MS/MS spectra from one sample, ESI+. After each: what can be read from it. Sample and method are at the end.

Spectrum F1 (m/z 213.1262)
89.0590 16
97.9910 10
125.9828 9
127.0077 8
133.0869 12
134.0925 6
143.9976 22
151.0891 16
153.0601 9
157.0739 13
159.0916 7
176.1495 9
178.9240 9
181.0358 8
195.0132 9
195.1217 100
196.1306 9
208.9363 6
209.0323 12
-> By mass alone: 159.0916 C10H11N2+. Formula: undetermined. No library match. Eluted at 110 s.

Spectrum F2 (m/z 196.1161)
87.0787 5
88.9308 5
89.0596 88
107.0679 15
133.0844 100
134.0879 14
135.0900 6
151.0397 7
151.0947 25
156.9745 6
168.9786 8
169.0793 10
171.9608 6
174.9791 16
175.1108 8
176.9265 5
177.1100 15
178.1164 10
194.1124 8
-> Precursor loses CH3NO to 151.0947. By mass alone: 89.0596 C4H9O2+. Commonly read as 89.0596 (polyethylene glycol unit), though other structures fit. Formula: undetermined. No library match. Eluted at 110 s.

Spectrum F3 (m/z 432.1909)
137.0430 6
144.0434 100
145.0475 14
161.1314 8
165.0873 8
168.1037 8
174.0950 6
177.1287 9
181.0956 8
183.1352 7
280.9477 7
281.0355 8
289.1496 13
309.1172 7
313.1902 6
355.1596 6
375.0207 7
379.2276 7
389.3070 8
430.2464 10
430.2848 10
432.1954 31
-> Best ion formula, uncertain: C25H26N3O4+. A better scan would help confirm this. Estimated probability 0.74. Eluted at 277 s.

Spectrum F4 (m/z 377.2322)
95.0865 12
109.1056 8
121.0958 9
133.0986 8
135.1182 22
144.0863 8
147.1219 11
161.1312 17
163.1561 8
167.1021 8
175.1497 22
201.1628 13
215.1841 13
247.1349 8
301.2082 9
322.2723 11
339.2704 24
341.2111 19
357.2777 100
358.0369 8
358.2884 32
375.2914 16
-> Precursor loses 2 H2O to 341.2111. Assigned ions: 341.2111 C22H29O3+, 161.1312 C12H17+. Best ion formula, uncertain: C22H33O5+. Some main peaks are unassigned, so the spectrum may be mixed. Eluted at 326 s.

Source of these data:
Organism: Homo sapiens
Instrument: maXis
Study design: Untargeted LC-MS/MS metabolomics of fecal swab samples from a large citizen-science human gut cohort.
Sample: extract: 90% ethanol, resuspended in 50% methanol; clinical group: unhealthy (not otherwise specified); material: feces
Dataset: AmericanGut3K dataset
